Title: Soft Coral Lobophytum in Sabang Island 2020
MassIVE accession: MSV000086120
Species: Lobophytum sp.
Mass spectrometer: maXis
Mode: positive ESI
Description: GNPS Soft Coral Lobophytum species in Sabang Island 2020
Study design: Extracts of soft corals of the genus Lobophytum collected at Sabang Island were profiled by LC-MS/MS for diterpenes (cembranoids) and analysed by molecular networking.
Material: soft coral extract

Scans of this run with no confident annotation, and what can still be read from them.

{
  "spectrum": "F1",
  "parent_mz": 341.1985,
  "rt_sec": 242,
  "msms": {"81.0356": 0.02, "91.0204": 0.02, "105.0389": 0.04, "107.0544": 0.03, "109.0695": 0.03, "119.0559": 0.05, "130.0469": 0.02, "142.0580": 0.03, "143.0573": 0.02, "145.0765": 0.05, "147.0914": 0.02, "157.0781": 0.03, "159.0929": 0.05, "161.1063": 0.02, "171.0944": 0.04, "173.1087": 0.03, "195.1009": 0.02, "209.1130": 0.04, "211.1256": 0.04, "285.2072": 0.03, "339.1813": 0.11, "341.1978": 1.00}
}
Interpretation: Low-mass fragments fit 145.0765 C9H9N2+.

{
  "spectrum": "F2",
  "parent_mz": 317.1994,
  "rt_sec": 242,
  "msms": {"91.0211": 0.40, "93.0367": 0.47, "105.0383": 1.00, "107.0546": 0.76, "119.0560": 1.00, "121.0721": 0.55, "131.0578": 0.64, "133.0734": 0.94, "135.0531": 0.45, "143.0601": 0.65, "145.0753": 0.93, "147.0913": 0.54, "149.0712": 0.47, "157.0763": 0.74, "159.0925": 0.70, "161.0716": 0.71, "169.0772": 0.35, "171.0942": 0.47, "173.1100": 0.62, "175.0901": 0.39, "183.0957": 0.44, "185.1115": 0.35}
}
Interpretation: Low-mass fragments fit 157.0763 C10H9N2+, 143.0601 C9H7N2+.

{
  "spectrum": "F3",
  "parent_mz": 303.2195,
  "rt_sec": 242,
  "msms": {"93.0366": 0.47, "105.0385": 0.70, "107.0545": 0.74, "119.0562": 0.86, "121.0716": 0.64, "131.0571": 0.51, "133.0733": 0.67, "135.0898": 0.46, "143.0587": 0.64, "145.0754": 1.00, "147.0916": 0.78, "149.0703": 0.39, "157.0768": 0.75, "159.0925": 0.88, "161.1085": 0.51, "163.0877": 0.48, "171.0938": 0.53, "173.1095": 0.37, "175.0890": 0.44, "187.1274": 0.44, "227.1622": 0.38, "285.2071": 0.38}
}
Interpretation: Unknown.

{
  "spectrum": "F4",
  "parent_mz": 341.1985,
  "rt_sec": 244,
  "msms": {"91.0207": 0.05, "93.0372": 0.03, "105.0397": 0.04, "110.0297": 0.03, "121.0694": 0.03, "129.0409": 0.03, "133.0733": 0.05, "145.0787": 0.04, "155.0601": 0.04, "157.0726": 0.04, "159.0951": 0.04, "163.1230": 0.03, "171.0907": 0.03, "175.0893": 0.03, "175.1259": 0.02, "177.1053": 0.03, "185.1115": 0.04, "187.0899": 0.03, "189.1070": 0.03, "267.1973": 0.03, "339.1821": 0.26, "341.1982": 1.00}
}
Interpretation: Neutral losses: C2H2O3 to 267.1973. Low-mass fragments fit 163.1230 C10H15N2+.

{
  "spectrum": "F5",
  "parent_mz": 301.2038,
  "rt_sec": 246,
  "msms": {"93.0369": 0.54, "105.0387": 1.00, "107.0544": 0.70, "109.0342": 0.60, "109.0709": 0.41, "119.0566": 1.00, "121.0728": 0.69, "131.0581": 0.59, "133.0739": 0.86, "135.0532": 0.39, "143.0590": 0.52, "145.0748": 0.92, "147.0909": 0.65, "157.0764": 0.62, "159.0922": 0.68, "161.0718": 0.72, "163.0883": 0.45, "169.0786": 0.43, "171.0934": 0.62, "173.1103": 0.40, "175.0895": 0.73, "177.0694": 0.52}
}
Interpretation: Low-mass fragments fit 157.0764 C10H9N2+.

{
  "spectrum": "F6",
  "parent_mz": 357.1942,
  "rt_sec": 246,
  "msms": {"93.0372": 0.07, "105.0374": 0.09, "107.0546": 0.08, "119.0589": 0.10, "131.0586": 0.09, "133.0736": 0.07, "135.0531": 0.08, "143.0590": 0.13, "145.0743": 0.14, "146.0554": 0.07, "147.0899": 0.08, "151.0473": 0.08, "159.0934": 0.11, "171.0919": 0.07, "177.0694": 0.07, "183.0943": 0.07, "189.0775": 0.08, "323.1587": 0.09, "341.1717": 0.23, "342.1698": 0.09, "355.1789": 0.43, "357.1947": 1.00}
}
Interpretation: Low-mass fragments fit 171.0919 C11H11N2+.

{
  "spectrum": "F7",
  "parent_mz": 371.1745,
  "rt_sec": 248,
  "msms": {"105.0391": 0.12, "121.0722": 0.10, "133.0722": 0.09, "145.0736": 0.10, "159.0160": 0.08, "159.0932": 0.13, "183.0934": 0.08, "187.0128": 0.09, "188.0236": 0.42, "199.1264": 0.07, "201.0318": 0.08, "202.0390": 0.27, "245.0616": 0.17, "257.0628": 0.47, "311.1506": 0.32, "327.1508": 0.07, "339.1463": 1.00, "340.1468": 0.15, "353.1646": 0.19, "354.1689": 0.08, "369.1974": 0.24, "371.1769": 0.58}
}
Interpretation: Unassigned.

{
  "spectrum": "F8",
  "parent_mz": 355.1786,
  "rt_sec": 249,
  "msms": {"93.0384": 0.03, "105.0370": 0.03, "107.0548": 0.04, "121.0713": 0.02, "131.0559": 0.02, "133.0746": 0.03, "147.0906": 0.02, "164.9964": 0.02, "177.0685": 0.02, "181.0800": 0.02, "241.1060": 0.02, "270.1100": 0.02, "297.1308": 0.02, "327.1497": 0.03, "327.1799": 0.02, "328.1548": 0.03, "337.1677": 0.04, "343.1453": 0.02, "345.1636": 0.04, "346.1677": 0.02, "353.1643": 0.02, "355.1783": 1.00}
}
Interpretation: Neutral losses: H2O to 337.1677.

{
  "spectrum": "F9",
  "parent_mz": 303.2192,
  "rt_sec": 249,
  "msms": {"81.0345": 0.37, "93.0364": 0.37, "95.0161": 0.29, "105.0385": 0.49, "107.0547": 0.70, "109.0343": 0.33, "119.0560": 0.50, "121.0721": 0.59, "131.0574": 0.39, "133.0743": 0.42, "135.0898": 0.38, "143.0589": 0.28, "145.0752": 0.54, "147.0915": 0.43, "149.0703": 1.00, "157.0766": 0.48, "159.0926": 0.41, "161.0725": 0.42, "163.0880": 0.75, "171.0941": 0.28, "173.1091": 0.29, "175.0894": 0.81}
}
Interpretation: No confident match or formula.

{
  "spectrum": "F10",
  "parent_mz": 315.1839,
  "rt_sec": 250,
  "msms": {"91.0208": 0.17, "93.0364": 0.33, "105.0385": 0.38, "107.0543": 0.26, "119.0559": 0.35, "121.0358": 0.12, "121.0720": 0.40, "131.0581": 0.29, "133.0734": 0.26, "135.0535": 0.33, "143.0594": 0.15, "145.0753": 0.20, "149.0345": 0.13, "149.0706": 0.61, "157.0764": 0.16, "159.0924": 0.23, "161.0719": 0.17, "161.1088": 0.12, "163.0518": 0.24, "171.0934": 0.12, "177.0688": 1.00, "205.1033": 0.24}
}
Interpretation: Low-mass fragments fit 157.0764 C10H9N2+.

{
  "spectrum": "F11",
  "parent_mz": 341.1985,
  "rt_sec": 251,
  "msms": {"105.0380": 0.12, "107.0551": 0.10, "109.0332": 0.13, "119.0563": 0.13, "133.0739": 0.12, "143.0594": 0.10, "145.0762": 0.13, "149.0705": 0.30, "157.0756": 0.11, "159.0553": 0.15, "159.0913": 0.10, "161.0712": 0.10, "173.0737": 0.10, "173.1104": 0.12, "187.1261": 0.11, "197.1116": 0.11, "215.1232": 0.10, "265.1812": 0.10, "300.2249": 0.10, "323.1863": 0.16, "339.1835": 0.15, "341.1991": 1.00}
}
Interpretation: Neutral losses: H2O to 323.1863. Low-mass fragments fit 157.0756 C10H9N2+, 149.0705 C8H9N2O+, 145.0762 C9H9N2+.

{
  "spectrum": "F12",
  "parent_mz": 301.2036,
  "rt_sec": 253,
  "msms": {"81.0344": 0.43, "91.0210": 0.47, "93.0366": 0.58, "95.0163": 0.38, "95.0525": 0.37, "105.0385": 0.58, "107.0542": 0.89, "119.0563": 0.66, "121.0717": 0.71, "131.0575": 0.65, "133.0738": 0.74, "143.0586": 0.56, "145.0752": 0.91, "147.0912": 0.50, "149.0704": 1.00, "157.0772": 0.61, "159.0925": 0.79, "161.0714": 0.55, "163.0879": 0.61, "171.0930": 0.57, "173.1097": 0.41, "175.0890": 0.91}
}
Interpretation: Unknown.

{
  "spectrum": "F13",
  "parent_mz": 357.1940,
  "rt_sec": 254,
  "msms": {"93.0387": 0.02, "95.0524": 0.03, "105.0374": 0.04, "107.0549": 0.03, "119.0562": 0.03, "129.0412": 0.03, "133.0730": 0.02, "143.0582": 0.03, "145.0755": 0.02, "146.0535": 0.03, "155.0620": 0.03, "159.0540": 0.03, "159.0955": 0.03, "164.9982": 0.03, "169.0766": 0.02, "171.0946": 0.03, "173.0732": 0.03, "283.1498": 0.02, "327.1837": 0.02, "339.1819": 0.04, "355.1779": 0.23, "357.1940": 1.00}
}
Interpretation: Candidate ion formulas, none certain: C17H30N2O4P+ 0.57. Top candidate: [M+H]+ of C17H29N2O4P. Under C17H30N2O4P+: fragment formulas: 327.1837 C16H28N2O3P+, 169.0766 C11H9N2+, 145.0755 C9H9N2+, 143.0582 C2H12N2O3P+. Neutral losses: H2O to 339.1819, CH2O to 327.1837.

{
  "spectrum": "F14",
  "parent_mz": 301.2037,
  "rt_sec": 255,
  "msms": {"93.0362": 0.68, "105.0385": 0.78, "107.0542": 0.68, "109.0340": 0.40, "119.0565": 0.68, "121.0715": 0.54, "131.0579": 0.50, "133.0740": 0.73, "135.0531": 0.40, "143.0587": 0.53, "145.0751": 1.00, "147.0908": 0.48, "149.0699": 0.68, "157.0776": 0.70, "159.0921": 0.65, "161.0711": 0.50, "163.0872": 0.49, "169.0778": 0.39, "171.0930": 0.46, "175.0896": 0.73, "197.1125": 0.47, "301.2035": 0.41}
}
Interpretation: Unknown.

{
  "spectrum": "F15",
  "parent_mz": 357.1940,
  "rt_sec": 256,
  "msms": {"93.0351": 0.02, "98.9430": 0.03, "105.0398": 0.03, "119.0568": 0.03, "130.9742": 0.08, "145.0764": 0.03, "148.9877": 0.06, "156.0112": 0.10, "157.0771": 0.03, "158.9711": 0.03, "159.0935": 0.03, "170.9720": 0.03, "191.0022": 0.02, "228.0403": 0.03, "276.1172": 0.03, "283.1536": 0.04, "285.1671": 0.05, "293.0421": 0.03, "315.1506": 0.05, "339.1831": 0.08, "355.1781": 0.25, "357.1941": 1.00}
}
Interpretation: Neutral losses: H2O to 339.1831. Low-mass fragments fit 145.0764 C9H9N2+.

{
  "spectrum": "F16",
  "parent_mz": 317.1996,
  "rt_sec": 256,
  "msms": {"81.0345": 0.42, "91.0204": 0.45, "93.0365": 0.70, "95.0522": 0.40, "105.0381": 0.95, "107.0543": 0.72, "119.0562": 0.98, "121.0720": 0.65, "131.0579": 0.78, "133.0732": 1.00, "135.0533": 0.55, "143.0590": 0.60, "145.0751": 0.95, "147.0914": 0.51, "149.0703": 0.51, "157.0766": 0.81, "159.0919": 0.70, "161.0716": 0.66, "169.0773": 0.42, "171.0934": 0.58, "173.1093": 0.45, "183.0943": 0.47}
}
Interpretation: Unassigned.

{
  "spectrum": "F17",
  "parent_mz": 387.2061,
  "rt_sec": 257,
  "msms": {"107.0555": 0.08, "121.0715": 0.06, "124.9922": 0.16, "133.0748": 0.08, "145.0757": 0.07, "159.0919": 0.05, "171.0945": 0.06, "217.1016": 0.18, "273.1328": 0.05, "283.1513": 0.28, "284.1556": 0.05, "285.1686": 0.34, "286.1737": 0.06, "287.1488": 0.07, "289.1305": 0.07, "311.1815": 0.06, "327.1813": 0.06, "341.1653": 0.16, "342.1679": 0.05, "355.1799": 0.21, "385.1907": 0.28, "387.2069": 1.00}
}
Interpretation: Neutral losses: CH4O to 355.1799. Low-mass fragments fit 145.0757 C9H9N2+.

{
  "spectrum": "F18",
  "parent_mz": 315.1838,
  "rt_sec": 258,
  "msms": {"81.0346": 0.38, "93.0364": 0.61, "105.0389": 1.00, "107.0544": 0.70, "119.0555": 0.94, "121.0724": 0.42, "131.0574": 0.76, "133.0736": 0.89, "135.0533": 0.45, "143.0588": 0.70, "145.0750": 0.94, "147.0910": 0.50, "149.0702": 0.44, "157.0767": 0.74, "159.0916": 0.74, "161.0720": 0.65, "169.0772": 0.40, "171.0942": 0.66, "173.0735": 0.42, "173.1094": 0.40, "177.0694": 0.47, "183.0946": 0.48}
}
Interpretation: Unknown.

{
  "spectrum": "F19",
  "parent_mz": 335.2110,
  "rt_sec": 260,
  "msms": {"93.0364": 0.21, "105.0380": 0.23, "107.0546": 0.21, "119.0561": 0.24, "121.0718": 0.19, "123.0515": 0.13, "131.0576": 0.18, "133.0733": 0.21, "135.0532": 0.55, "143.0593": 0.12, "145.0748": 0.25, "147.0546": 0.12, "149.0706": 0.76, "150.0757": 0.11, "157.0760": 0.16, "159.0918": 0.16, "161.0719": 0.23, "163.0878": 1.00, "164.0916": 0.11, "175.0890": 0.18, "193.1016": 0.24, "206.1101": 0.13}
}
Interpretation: Low-mass fragments fit 157.0760 C10H9N2+, 149.0706 C8H9N2O+.

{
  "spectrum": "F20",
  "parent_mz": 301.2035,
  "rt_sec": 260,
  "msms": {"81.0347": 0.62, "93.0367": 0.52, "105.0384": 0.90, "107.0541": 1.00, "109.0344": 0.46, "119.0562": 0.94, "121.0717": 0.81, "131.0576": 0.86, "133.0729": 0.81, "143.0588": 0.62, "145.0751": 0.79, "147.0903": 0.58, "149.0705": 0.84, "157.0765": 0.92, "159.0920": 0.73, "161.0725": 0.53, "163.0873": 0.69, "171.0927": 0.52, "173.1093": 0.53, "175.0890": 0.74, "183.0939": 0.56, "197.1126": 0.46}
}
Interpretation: Low-mass fragments fit 157.0765 C10H9N2+, 149.0705 C8H9N2O+.

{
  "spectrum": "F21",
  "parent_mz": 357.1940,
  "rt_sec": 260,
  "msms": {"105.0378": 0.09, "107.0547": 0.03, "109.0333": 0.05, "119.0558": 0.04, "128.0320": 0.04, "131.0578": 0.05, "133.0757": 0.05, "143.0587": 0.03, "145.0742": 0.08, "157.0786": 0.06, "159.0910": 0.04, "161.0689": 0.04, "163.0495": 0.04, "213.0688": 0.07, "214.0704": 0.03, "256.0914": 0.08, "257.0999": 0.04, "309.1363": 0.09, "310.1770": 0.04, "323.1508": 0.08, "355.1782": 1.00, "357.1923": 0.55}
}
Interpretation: Candidate ion formulas, none certain: C17H30N2O4P+ 0.43.

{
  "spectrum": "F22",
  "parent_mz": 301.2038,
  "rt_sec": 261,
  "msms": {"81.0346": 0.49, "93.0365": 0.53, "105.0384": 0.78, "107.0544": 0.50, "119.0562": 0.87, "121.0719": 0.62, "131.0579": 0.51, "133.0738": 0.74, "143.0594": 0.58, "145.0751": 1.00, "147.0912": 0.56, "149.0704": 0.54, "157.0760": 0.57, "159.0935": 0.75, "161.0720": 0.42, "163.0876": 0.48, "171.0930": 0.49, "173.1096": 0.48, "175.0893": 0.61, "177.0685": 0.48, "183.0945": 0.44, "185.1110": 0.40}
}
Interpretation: Low-mass fragments fit 157.0760 C10H9N2+.
